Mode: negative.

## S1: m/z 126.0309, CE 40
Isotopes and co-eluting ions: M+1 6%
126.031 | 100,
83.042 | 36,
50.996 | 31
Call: Ion formula C4H4N3O2-; adduct and structure open. A better scan would help confirm this. RT = 3.2 min

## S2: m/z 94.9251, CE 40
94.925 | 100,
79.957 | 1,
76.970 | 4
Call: Reads as inorganic or metal-containing ion. RT = 3.3 min

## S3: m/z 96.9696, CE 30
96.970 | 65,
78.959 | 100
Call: Reads as inorganic or metal-containing ion. RT = 3.3 min

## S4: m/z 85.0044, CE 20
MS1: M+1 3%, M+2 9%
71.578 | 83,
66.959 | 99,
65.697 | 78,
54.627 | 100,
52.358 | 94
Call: Tentative composition C2HN2O2-. May be an in-source fragment. Some main peaks are unassigned, so the spectrum may be mixed. RT = 3.2 min

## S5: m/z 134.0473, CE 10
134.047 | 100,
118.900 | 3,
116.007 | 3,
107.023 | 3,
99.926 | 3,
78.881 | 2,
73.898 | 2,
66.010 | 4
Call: Ion formula C5H4N5-; adduct and structure open. The spectrum may be mixed. RT = 3.3 min

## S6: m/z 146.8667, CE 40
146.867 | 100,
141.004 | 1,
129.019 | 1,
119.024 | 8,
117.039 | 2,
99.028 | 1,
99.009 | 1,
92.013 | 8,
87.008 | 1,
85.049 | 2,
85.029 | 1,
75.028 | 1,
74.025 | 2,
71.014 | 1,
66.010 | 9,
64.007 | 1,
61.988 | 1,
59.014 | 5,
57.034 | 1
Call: Not annotated. RT = 3.3 min

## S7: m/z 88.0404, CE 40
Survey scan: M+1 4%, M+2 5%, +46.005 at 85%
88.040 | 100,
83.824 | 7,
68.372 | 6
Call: Tentative composition C3H6NO2-. May be an in-source fragment. RT = 3.4 min

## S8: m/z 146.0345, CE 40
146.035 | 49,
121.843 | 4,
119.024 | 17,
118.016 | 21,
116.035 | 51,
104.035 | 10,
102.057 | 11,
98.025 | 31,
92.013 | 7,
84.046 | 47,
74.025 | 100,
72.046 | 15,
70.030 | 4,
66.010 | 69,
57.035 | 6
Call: Fragments with one fitting formula: 116.035 C4H6NO3-, 104.035 C3H6NO3-, 98.025 C4H4NO2-, 74.025 C2H4NO2-, 72.046 C3H6NO-. Often a marker: 74.025 (glycinate); isomers are possible. The spectrum may be mixed. RT = 3.3 min

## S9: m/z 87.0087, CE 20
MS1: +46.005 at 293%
87.009 | 100 [C3H3O3- precursor],
74.055 | 4,
59.014 | 5 [C2H3O2- (loss of CO)]
Call: Ion formula C3H3O3-; adduct and structure open. May be an in-source fragment. RT = 3.3 min

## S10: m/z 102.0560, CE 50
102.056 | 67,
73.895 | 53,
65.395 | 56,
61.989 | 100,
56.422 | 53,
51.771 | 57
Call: Tentative composition C4H8NO2-. A better scan would help confirm this. Some main peaks are unassigned, so the spectrum may be mixed. The spectrum may be mixed. RT = 3.1 min

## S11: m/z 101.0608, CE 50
101.061 | 84 [C5H9O2- precursor],
73.029 | 61 [C3H5O2- (loss of C2H4)],
61.938 | 30,
55.019 | 100 [C3H3O- (loss of C2H6O)]
Call: Ion C5H9O2-, likely [M-H]- of C5H10O2; structure open. The spectrum may be mixed. RT = 3.3 min.
Chance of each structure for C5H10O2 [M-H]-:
  Ethyl propionate, CCOC(=O)CC: 0.14
  other: 0.86

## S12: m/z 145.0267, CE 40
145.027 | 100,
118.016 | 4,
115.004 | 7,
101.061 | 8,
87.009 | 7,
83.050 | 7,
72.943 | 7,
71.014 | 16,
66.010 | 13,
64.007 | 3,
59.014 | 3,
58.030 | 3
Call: Ion C5HN6-, likely [M-H]- of C5H2N6; structure open. The spectrum may be mixed. RT = 3.3 min

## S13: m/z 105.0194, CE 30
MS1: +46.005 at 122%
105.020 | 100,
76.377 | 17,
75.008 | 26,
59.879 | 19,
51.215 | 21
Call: Tentative composition C3H5O4-. A better scan would help confirm this. RT = 3.3 min

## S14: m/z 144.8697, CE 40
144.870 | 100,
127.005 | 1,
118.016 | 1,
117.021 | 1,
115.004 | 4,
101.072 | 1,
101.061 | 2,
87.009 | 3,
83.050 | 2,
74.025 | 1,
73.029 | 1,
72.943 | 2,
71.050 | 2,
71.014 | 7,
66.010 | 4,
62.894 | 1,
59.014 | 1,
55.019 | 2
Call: No annotation. The spectrum may be mixed. RT = 3.3 min

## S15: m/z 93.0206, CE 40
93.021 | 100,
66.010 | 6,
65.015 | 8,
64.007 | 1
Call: Ion C3HN4-, likely [M-H]- of C3H2N4; structure open. The spectrum may be mixed. RT = 3.3 min

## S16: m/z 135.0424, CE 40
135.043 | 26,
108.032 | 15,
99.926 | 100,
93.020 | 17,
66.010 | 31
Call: Ion C4H3N6-, likely [M-H]- of C4H4N6; structure open. The spectrum may be mixed. RT = 3.3 min

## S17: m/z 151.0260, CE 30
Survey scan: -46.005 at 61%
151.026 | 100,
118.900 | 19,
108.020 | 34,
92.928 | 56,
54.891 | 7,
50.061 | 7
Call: Ion formula C5H3N4O2-; adduct and structure open. RT = 3.3 min

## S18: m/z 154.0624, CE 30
154.062 | 100 [C6H8N3O2- precursor],
137.036 | 17 [C6H5N2O2- (loss of NH3)],
54.898 | 13
Call: Tentative composition C6H8N3O2-. A better scan would help confirm this. The spectrum may be mixed. RT = 3.4 min

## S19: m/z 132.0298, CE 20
132.031 | 100 [C4H6NO4- precursor],
115.004 | 71 [C4H3O4- (loss of NH3)],
114.056 | 27,
88.040 | 66 [C3H6NO2- (loss of CO2)],
88.014 | 15
Call: Tentative composition C4H6NO4-. The spectrum may be mixed. RT = 3.4 min

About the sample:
Acquired on: Thermo Orbitrap Exploris 120
Run type: pooled QC
Sample metadata: chromatography: HILIC; Premier ZHILIC column (2.1 × 100 mm, 1.7 μm); material: Colon
Project: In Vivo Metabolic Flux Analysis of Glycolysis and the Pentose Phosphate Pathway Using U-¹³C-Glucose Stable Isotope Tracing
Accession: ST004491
